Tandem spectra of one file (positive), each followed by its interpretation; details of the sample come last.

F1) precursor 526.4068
mz[57.0704]=410 [C4H9+]; mz[69.0702]=176 [C5H9+]; mz[71.0859]=447 [C5H11+]; mz[81.0701]=417 [C6H9+]; mz[83.0858]=142 [C6H11+]; mz[85.0651]=134 [C5H9O+]; mz[85.1014]=283 [C6H13+]; mz[87.0441]=158 [C4H7O2+]; mz[89.0598]=649; mz[95.0856]=405 [C7H11+]; mz[97.0649]=155 [C6H9O+]; mz[97.1013]=202 [C7H13+]; mz[99.0441]=557 [C5H7O2+]; mz[101.0598]=282 [C5H9O2+]; mz[105.0698]=144 [C8H9+]; mz[109.1013]=204 [C8H13+]; mz[113.0599]=134 [C6H9O2+]; mz[115.0754]=135 [C6H11O2+]; mz[119.0855]=141 [C9H11+]; mz[123.1171]=131 [C9H15+]; mz[133.0860]=352; mz[133.1014]=234; mz[147.0807]=142 [C10H11O+]; mz[161.0960]=159 [C11H13O+]; mz[165.0911]=424 [C10H13O2+]; mz[175.1121]=234 [C12H15O+]; mz[179.1067]=444 [C11H15O2+]; mz[183.1019]=149 [C10H15O3+]; mz[189.0914]=201 [C12H13O2+]; mz[193.1226]=204 [C12H17O2+]; mz[207.1017]=999 [C12H15O3+]; mz[211.1327]=211 [C12H19O3+]; mz[225.1126]=275 [C12H17O4+]; mz[267.2674]=245 [C18H35O+]; mz[327.2014]=150; mz[447.3472]=134 [C28H47O4+ loss of C2H9NO2].
Result: Likely formula C30H52O6 ([M+NH4]+, ion C30H56NO6+). A better scan would help confirm this. RT = 381 s

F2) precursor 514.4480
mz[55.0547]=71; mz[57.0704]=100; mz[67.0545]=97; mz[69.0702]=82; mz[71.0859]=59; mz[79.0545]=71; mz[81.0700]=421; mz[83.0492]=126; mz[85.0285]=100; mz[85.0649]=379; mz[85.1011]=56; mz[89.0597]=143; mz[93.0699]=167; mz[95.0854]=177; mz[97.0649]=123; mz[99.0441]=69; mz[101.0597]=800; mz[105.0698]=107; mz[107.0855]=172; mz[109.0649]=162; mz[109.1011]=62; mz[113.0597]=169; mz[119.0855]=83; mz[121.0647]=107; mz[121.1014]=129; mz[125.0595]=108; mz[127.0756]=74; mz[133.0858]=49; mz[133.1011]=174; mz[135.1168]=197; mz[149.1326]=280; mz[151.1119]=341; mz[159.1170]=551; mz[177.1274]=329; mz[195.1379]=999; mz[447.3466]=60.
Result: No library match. Formula candidates: C30H60NO5+ (score 0.68, explains 100%). Under C30H60NO5+: fragments: 195.1379 C12H19O2+, 177.1274 C12H17O+, 159.1170 C12H15+, 151.1119 C10H15O+, 149.1326 C11H17+, 135.1168 C10H15+, 127.0756 C7H11O2+, 125.0595 C7H9O2+, 121.0647 C8H9O+, 119.0855 C9H11+, 113.0597 C6H9O2+, 109.1011 C8H13+, 109.0649 C7H9O+, 107.0855 C8H11+, 105.0698 C8H9+, 101.0597 C5H9O2+, 99.0441 C5H7O2+, 97.0649 C6H9O+, 95.0854 C7H11+, 93.0699 C7H9+, 85.1011 C6H13+, 85.0649 C5H9O+, 85.0285 C4H5O2+, 83.0492 C5H7O+, 81.0700 C6H9+, 79.0545 C6H7+, 71.0859 C5H11+, 69.0702 C5H9+, 67.0545 C5H7+, 57.0704 C4H9+, 55.0547 C4H7+. RT = 382 s

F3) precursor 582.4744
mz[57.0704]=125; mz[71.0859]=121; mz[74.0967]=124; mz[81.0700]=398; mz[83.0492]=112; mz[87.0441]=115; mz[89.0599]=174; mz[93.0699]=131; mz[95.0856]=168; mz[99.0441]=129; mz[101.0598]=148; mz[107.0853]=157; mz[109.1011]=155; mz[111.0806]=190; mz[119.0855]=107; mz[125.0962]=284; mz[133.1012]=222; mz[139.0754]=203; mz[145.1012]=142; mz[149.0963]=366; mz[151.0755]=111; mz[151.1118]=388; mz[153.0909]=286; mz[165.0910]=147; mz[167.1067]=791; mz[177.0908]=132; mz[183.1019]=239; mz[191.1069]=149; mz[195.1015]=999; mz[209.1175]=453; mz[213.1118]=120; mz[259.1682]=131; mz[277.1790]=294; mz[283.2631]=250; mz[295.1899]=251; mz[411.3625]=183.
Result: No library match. Formula candidates: C34H64NO6+ (score 0.59, explains 96%). Under C34H64NO6+: assigned ions: 295.1899 C17H27O4+, 283.2631 C18H35O2+, 277.1790 C17H25O3+, 259.1682 C17H23O2+, 213.1118 C11H17O4+, 209.1175 C12H17O3+, 195.1015 C11H15O3+, 191.1069 C12H15O2+, 183.1019 C10H15O3+, 177.0908 C11H13O2+, 167.1067 C10H15O2+, 165.0910 C10H13O2+, 153.0909 C9H13O2+, 151.1118 C10H15O+, 151.0755 C9H11O2+, 149.0963 C10H13O+, 145.1012 C11H13+, 139.0754 C8H11O2+, 119.0855 C9H11+, 111.0806 C7H11O+, 109.1011 C8H13+, 107.0853 C8H11+, 101.0598 C5H9O2+, 99.0441 C5H7O2+, 95.0856 C7H11+, 93.0699 C7H9+, 87.0441 C4H7O2+, 83.0492 C5H7O+, 81.0700 C6H9+, 71.0859 C5H11+, 57.0704 C4H9+. RT = 382 s

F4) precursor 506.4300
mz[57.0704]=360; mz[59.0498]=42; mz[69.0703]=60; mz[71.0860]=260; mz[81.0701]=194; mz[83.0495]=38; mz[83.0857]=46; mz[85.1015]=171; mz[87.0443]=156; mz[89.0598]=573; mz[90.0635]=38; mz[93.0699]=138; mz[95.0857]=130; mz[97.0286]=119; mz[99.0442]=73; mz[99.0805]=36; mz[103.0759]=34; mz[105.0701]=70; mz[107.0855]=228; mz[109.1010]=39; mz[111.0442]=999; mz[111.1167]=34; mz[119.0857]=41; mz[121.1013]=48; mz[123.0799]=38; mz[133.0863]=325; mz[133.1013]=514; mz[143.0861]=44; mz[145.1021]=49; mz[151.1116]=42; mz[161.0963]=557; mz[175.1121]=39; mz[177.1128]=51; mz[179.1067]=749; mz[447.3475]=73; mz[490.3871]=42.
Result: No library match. No formula scored well. By mass alone: 111.0442 C6H7O2+, 107.0855 C8H11+, 105.0701 C8H9+, 99.0442 C5H7O2+, 97.0286 C5H5O2+, 95.0857 C7H11+, 93.0699 C7H9+, 89.0598 C4H9O2+, 87.0443 C4H7O2+, 85.1015 C6H13+, 81.0701 C6H9+, 71.0860 C5H11+, 69.0703 C5H9+, 57.0704 C4H9+. RT = 382 s

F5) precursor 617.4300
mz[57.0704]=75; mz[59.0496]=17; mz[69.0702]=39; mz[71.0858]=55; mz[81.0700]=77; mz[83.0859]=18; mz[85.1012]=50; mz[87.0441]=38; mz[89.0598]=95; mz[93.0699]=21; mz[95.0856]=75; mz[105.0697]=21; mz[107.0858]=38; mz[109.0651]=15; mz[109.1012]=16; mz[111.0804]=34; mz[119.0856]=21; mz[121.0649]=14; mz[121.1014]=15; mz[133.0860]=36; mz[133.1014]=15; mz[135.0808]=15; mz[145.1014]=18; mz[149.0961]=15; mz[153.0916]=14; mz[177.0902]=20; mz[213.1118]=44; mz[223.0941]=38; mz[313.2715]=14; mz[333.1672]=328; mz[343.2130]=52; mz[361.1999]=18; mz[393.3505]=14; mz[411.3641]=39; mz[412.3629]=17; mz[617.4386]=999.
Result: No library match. No formula scored well. By mass alone: 145.1014 C11H13+, 119.0856 C9H11+, 111.0804 C7H11O+, 107.0858 C8H11+, 105.0697 C8H9+, 95.0856 C7H11+, 93.0699 C7H9+, 89.0598 C4H9O2+, 87.0441 C4H7O2+, 85.1012 C6H13+, 83.0859 C6H11+, 81.0700 C6H9+, 71.0858 C5H11+, 69.0702 C5H9+, 59.0496 C3H7O+, 57.0704 C4H9+. RT = 382 s

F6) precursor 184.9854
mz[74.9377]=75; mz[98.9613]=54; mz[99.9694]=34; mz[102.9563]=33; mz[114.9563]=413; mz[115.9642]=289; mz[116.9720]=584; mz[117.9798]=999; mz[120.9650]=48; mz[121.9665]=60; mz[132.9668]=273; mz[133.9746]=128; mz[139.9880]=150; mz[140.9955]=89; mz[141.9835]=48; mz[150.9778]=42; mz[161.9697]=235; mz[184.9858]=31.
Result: Likely inorganic or metal-containing ion. RT = 383 s

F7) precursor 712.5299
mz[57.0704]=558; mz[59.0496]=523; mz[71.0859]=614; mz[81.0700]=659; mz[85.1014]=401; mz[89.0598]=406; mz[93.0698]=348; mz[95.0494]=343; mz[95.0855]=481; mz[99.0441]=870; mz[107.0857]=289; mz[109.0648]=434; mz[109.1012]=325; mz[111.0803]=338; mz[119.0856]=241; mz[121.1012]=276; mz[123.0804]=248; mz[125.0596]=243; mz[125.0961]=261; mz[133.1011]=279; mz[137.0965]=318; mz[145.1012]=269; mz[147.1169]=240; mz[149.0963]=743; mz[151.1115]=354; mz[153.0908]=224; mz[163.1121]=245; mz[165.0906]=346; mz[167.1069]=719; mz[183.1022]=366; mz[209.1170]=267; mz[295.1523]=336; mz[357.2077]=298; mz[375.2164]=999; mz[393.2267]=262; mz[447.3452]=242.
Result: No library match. No formula scored well. By mass alone: 163.1121 C11H15O+, 149.0963 C10H13O+, 147.1169 C11H15+, 145.1012 C11H13+, 137.0965 C9H13O+, 119.0856 C9H11+, 109.1012 C8H13+, 109.0648 C7H9O+, 107.0857 C8H11+, 99.0441 C5H7O2+, 95.0855 C7H11+, 95.0494 C6H7O+, 93.0698 C7H9+, 89.0598 C4H9O2+, 85.1014 C6H13+, 81.0700 C6H9+, 71.0859 C5H11+, 59.0496 C3H7O+, 57.0704 C4H9+. RT = 383 s

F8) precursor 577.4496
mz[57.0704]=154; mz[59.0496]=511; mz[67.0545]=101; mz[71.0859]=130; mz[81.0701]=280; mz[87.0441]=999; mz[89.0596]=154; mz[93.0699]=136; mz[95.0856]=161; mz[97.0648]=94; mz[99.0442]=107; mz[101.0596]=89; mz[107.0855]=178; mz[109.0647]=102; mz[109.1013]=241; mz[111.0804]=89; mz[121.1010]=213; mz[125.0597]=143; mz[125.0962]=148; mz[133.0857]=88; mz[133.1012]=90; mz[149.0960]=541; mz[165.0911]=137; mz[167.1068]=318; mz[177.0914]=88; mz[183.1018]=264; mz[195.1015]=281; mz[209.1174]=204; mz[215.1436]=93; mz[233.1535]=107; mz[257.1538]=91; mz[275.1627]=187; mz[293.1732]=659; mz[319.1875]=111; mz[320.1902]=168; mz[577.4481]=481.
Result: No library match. No formula scored well. By mass alone: 111.0804 C7H11O+, 109.1013 C8H13+, 107.0855 C8H11+, 99.0442 C5H7O2+, 97.0648 C6H9O+, 95.0856 C7H11+, 93.0699 C7H9+, 89.0596 C4H9O2+, 87.0441 C4H7O2+, 81.0701 C6H9+, 71.0859 C5H11+, 67.0545 C5H7+, 59.0496 C3H7O+, 57.0704 C4H9+. RT = 383 s

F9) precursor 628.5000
mz[57.0704]=435 [C4H9+]; mz[59.0497]=185 [C3H7O+]; mz[67.0547]=102 [C5H7+]; mz[69.0703]=121 [C5H9+]; mz[71.0496]=144 [C4H7O+]; mz[71.0859]=435 [C5H11+]; mz[81.0701]=315 [C6H9+]; mz[83.0858]=131 [C6H11+]; mz[85.1013]=366 [C6H13+]; mz[87.0440]=116 [C4H7O2+]; mz[89.0598]=999 [C4H9O2+]; mz[93.0700]=156 [C7H9+]; mz[95.0491]=109 [C6H7O+]; mz[95.0853]=274 [C7H11+]; mz[97.0649]=119 [C6H9O+]; mz[97.1012]=113 [C7H13+]; mz[99.0441]=445 [C5H7O2+]; mz[101.0598]=114 [C5H9O2+]; mz[103.0752]=59 [C5H11O2+]; mz[107.0856]=151 [C8H11+]; mz[109.0648]=172 [C7H9O+]; mz[109.1012]=97 [C8H13+]; mz[111.0805]=225 [C7H11O+]; mz[117.0908]=61 [C6H13O2+]; mz[119.0858]=58 [C9H11+]; mz[123.0804]=167; mz[125.0963]=110; mz[133.0861]=572; mz[133.1014]=92; mz[149.0963]=106 [C10H13O+]; mz[151.1119]=129 [C10H15O+]; mz[177.1122]=229 [C8H17O4+]; mz[345.2044]=61; mz[355.2118]=132; mz[411.3634]=120; mz[447.3480]=173.
Result: Ion formula probably C32H70NO10+. RT = 383 s.
Chance of each structure for C32H66O10 [M+NH4]+: 42% CCCCCCCCCCCCCCOCCOCCOCCOCCOCCOCCOCCOCCOCCO; 58% none of these

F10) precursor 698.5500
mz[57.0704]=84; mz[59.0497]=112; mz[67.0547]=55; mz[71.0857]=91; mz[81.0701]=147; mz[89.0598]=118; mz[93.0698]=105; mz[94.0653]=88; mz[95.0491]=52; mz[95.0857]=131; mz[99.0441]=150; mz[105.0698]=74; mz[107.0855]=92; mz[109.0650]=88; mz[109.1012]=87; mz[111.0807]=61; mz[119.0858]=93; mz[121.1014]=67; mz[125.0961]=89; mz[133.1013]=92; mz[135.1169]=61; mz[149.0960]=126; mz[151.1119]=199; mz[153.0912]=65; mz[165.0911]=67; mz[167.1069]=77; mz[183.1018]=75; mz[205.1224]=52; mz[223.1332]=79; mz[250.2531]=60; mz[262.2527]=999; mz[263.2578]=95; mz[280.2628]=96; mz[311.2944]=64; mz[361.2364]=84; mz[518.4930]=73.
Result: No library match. Formula candidates: C47H72NO3+ (score 0.43, explains 92%). By mass alone: 151.1119 C10H15O+, 135.1169 C10H15+, 119.0858 C9H11+, 111.0807 C7H11O+, 109.1012 C8H13+, 109.0650 C7H9O+, 107.0855 C8H11+, 105.0698 C8H9+, 99.0441 C5H7O2+, 95.0857 C7H11+, 95.0491 C6H7O+, 94.0653 C6H8N+, 93.0698 C7H9+, 89.0598 C4H9O2+, 81.0701 C6H9+, 71.0857 C5H11+, 67.0547 C5H7+, 59.0497 C3H7O+, 57.0704 C4H9+. RT = 384 s

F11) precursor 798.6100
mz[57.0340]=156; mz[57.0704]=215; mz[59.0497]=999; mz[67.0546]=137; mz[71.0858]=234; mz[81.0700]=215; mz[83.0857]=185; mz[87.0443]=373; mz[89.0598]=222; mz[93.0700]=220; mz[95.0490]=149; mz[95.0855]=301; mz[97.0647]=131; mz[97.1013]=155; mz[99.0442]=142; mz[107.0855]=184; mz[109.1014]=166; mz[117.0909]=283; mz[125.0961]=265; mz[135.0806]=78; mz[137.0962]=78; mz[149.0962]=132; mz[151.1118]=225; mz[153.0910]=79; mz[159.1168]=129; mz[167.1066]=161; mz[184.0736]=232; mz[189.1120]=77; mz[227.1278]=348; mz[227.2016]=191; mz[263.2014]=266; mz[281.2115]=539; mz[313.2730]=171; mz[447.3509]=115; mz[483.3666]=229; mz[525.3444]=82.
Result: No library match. No formula scored well. By mass alone: 159.1168 C12H15+, 151.1118 C10H15O+, 149.0962 C10H13O+, 137.0962 C9H13O+, 109.1014 C8H13+, 107.0855 C8H11+, 99.0442 C5H7O2+, 97.1013 C7H13+, 95.0855 C7H11+, 93.0700 C7H9+, 89.0598 C4H9O2+, 87.0443 C4H7O2+, 83.0857 C6H11+, 81.0700 C6H9+, 71.0858 C5H11+, 67.0546 C5H7+, 59.0497 C3H7O+, 57.0704 C4H9+, 57.0340 C3H5O+. RT = 385 s

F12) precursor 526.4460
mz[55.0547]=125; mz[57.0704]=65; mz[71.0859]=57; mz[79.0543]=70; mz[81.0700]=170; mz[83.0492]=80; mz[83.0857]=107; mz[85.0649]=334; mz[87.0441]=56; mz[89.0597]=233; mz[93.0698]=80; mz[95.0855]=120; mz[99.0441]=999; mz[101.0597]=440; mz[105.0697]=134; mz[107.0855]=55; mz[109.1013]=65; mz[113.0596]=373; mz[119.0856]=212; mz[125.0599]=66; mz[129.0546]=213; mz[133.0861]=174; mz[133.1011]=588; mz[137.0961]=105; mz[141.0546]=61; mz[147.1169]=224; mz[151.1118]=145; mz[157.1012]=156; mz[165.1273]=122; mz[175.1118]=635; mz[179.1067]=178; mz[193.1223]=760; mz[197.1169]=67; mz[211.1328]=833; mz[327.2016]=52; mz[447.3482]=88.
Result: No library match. No formula scored well. By mass alone: 157.1012 C12H13+, 151.1118 C10H15O+, 147.1169 C11H15+, 137.0961 C9H13O+, 125.0599 C7H9O2+, 119.0856 C9H11+, 109.1013 C8H13+, 107.0855 C8H11+, 105.0697 C8H9+, 101.0597 C5H9O2+, 99.0441 C5H7O2+, 95.0855 C7H11+, 93.0698 C7H9+, 89.0597 C4H9O2+, 87.0441 C4H7O2+, 85.0649 C5H9O+, 83.0857 C6H11+, 83.0492 C5H7O+, 81.0700 C6H9+, 79.0543 C6H7+, 71.0859 C5H11+, 57.0704 C4H9+, 55.0547 C4H7+. RT = 386 s

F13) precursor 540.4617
mz[57.0704]=259 [C4H9+]; mz[71.0495]=106 [C4H7O+]; mz[71.0859]=182 [C5H11+]; mz[81.0700]=257 [C6H9+]; mz[83.0492]=77 [C5H7O+]; mz[83.0857]=82 [C6H11+]; mz[85.1014]=113 [C6H13+]; mz[89.0598]=413; mz[95.0492]=114 [C6H7O+]; mz[95.0855]=138 [C7H11+]; mz[97.0649]=88 [C6H9O+]; mz[97.1016]=82 [C7H13+]; mz[99.0441]=999 [C5H7O2+]; mz[101.0598]=116 [C5H9O2+]; mz[105.0701]=94 [C8H9+]; mz[109.0649]=103 [C7H9O+]; mz[109.1016]=92 [C8H13+]; mz[119.0855]=116 [C9H11+]; mz[121.1012]=85; mz[127.0754]=80 [C7H11O2+]; mz[133.0860]=218; mz[133.1010]=236; mz[135.1167]=90 [C10H15+]; mz[139.0751]=108 [C8H11O2+]; mz[145.1012]=136 [C11H13+]; mz[147.1169]=88 [C11H15+]; mz[151.0755]=93 [C9H11O2+]; mz[157.1017]=84 [C12H13+]; mz[163.1119]=177 [C11H15O+]; mz[175.1118]=357 [C12H15O+]; mz[181.1225]=188 [C11H17O2+]; mz[193.1224]=508 [C12H17O2+]; mz[207.1008]=72 [C12H15O3+]; mz[209.1176]=128 [C12H17O3+]; mz[221.1545]=111 [C14H21O2+]; mz[447.3461]=79.
Result: Ion formula probably C32H62NO5+. This ion alone may not settle the call. RT = 388 s

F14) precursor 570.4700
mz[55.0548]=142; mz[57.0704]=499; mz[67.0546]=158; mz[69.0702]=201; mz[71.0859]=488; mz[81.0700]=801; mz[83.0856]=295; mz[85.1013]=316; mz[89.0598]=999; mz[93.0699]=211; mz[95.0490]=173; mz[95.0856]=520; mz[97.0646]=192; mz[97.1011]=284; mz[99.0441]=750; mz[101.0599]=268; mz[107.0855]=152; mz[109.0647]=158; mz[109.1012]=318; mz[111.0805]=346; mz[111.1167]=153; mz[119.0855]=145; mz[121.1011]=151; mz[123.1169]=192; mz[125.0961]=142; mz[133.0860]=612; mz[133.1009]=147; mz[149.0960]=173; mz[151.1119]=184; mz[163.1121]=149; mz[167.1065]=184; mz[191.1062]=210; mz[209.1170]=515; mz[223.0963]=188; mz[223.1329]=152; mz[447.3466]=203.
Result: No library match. No formula scored well. By mass alone: 163.1121 C11H15O+, 151.1119 C10H15O+, 123.1169 C9H15+, 119.0855 C9H11+, 111.1167 C8H15+, 111.0805 C7H11O+, 109.1012 C8H13+, 107.0855 C8H11+, 101.0599 C5H9O2+, 99.0441 C5H7O2+, 97.1011 C7H13+, 95.0856 C7H11+, 93.0699 C7H9+, 89.0598 C4H9O2+, 85.1013 C6H13+, 83.0856 C6H11+, 81.0700 C6H9+, 71.0859 C5H11+, 69.0702 C5H9+, 67.0546 C5H7+, 57.0704 C4H9+, 55.0548 C4H7+. RT = 388 s

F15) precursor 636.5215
mz[57.0704]=84 [C4H9+]; mz[59.0496]=102 [C3H7O+]; mz[69.0702]=64 [C5H9+]; mz[71.0859]=92 [C5H11+]; mz[81.0701]=147 [C6H9+]; mz[83.0856]=74 [C6H11+]; mz[85.1014]=70 [C6H13+]; mz[87.0442]=219 [C4H7O2+]; mz[95.0856]=101 [C7H11+]; mz[97.1012]=86 [C7H13+]; mz[105.0699]=93 [C8H9+]; mz[107.0854]=61 [C8H11+]; mz[109.1012]=66 [C8H13+]; mz[111.1170]=49 [C8H15+]; mz[119.0857]=56 [C9H11+]; mz[121.1009]=47; mz[123.1167]=57 [C9H15+]; mz[125.0962]=69; mz[133.1013]=100; mz[135.1169]=54 [C10H15+]; mz[145.1014]=78 [C11H13+]; mz[147.1170]=51 [C11H15+]; mz[159.1169]=223 [C12H15+]; mz[161.1323]=82 [C12H17+]; mz[173.1324]=84 [C13H17+]; mz[183.1014]=47 [C10H15O3+]; mz[187.1483]=68 [C14H19+]; mz[189.1122]=263 [C9H17O4+]; mz[201.1638]=75 [C15H21+]; mz[213.1638]=73 [C16H21+]; mz[241.1950]=56 [C18H25+]; mz[255.2105]=66 [C19H27+]; mz[395.3674]=999; mz[396.3703]=96; mz[413.3780]=482 [C29H49O+]; mz[414.3804]=64.
Result: Ion formula probably C38H70NO6+. RT = 388 s

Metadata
Source: Homo sapiens
Instrument: Q Exactive
Sample: extract: ethanol-water (9:1); method: C18 positive ESI, Q Exactive; clinical group: healthy; material: anal region
Dataset: Amerindians UrbanizationGradient
Repository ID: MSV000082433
